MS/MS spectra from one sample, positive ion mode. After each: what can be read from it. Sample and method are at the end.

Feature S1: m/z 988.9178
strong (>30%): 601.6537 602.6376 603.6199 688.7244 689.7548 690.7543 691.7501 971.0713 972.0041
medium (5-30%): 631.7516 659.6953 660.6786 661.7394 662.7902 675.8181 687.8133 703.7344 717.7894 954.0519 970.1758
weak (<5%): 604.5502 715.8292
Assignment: Ion formula probably C63H120NO6+. The selected precursor is its M+2 isotope peak. Elutes at 30.8 min.

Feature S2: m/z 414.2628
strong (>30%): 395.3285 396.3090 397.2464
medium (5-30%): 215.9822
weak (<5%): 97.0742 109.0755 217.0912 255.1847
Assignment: Composition C25H36NO4+; not identified further. A better scan would help confirm this. Much of the strong signal is not assigned to this ion. Elutes at 30.8 min.

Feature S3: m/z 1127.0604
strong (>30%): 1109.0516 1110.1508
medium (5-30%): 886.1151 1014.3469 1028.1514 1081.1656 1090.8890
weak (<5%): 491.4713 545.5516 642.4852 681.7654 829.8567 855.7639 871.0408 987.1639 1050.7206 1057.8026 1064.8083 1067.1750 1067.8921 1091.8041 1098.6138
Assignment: Ion formula probably C73H140NO6+. A better scan would help confirm this. Estimated probability 0.69. Elutes at 30.8 min.
Fragment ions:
1109.0516 C73H138NO5+

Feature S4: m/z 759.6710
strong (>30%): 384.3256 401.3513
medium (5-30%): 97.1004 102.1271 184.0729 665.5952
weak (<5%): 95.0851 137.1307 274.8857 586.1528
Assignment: Small ions: 102.1271 C6H16N+, 97.1004 C7H13+. Elutes at 30.9 min.

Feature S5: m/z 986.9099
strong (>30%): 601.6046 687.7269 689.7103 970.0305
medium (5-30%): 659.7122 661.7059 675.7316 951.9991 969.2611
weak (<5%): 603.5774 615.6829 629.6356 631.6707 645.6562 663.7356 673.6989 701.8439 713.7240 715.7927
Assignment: Ion formula probably C63H120NO6+. Elutes at 30.9 min.

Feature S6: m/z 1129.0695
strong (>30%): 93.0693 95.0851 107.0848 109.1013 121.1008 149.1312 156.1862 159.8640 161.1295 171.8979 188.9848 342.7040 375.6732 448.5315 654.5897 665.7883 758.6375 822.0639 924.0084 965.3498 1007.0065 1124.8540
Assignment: Ion formula probably C73H140NO6+. The selected precursor is its M+2 isotope peak. Estimated probability 0.64. Elutes at 30.9 min.

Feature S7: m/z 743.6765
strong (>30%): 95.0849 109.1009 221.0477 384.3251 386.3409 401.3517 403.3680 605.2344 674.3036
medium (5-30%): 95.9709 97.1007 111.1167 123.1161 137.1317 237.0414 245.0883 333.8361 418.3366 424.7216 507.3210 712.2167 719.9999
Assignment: Ion formula probably C49H88N2NaO+. A better scan would help confirm this. Estimated probability 0.77. Elutes at 30.9 min.
Fragment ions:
403.3680 C26H47N2O+
401.3517 C26H45N2O+
386.3409 C26H44NO+
384.3251 C26H42NO+
137.1317 C10H17+
123.1161 C9H15+
111.1167 C8H15+
109.1009 C8H13+
97.1007 C7H13+
95.0849 C7H11+

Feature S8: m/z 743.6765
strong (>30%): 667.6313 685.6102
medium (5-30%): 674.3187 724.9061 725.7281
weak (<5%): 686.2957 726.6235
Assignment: Ion formula probably C49H88N2NaO+. A better scan would help confirm this. Estimated probability 0.88. Elutes at 30.9 min.
Fragment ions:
685.6102 C46H80NNaO+•

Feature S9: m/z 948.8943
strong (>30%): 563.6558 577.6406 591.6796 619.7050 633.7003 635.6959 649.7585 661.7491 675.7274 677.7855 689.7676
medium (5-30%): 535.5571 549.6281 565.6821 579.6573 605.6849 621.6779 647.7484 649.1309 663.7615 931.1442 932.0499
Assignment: Ion formula probably C60H118NO6+. Elutes at 31.0 min.

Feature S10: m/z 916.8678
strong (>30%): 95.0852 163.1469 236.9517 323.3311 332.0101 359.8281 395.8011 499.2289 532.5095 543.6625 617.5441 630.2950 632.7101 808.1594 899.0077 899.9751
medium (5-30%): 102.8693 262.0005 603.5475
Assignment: Composition C59H114NO5+; not identified further. A better scan would help confirm this. Elutes at 31.0 min.

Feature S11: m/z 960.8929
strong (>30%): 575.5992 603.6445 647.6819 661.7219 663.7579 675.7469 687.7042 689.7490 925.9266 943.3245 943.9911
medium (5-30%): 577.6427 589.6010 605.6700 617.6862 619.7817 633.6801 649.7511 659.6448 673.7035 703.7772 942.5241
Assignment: Ion formula probably C61H118NO6+. Elutes at 31.0 min.

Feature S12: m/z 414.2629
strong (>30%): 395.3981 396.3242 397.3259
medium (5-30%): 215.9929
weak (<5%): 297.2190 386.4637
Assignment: Composition C25H36NO4+; not identified further. A better scan would help confirm this. Much of the strong signal is not assigned to this ion. Elutes at 31.0 min.

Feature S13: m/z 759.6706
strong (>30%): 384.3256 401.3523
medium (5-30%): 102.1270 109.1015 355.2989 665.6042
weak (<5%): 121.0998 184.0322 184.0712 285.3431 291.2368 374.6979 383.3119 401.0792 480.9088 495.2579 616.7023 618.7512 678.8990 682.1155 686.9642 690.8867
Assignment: Small ions: 109.1015 C8H13+, 102.1270 C6H16N+. Elutes at 31.0 min.

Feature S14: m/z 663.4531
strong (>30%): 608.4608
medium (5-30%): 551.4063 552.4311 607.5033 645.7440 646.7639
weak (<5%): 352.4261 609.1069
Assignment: Ion formula probably C42H64O4P+. A better scan would help confirm this. Much of the strong signal is not assigned to this ion. Elutes at 31.1 min.

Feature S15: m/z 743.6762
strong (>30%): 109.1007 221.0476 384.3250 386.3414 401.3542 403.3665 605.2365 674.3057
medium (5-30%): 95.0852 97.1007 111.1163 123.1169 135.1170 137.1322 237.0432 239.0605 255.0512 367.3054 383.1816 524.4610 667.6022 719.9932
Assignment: Ion formula probably C49H88N2NaO+. A better scan would help confirm this. Estimated probability 0.88. Elutes at 31.1 min.
Fragment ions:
386.3414 C26H44NO+
384.3250 C26H42NO+
137.1322 C10H17+
135.1170 C10H15+
123.1169 C9H15+
111.1163 C8H15+
109.1007 C8H13+
97.1007 C7H13+
95.0852 C7H11+

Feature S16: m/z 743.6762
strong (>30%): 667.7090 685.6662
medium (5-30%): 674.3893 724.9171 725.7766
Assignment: Composition C49H88N2NaO+; not identified further. A better scan would help confirm this. Elutes at 31.1 min.

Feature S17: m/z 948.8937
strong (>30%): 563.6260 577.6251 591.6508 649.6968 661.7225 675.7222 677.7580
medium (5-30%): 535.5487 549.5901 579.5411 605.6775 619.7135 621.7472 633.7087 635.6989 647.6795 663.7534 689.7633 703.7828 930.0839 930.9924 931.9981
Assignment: Composition C60H118NO6+; not identified further. Elutes at 31.1 min.

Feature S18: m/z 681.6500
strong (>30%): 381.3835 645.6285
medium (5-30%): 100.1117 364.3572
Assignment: Tentatively CCCCCCC(O)CCCCCCCCCCC(=O)NCCCCCCNC(=O)CCCCCCCCCCC(O)CCCCCC or a related isomer (C42H84N2O4, [M+H]+). Likely class: Fatty Acyls. Estimated probability 0.59. Elutes at 31.1 min.
Fragment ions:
645.6285 C42H81N2O2+
381.3835 C24H49N2O+
364.3572 C24H46NO+
100.1117 C6H14N+
Ranked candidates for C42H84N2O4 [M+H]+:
CCCCCCC(O)CCCCCCCCCCC(=O)NCCCCCCNC(=O)CCCCCCCCCCC(O)CCCCCC 59%
something else 41%

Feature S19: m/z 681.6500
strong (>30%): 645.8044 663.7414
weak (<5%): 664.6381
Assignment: Composition C42H85N2O4+; not identified further. A better scan would help confirm this. Much of the strong signal is not assigned to this ion. Elutes at 31.1 min.

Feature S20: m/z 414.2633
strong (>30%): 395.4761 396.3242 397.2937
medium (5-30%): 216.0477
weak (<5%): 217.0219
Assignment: Composition C25H36NO4+; not identified further. A better scan would help confirm this. Much of the strong signal is not assigned to this ion. Elutes at 31.2 min.

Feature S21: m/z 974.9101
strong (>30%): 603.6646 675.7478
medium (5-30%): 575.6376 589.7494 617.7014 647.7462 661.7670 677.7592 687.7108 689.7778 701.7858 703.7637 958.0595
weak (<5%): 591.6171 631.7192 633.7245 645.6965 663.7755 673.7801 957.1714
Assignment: Ion formula probably C62H120NO6+. Elutes at 31.2 min.

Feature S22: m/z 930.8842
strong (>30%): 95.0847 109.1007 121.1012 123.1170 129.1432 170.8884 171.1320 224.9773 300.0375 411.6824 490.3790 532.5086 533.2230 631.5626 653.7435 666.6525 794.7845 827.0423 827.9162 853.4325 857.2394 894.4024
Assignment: Ion formula probably C60H116NO5+. This ion alone may not settle the call. Elutes at 31.2 min.

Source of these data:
Source given for the study: soil microbial community
Mass spectrometer: LTQ Orbitrap Velos Pro
Study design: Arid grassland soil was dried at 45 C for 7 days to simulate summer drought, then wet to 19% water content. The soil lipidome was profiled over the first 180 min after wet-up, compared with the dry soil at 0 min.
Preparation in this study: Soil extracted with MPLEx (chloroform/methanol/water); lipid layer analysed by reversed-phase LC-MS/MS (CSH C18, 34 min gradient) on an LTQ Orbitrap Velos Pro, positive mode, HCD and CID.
Sample metadata: time: 20 min after wet-up; material: arid grassland soil; treatment: rewetting with water to 19% gravimetric water; method: LC-MS/MS positive mode, reversed-phase lipidomics
Title: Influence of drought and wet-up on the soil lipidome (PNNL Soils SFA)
Tags: soil lipidomics, drought, wet-up
MassIVE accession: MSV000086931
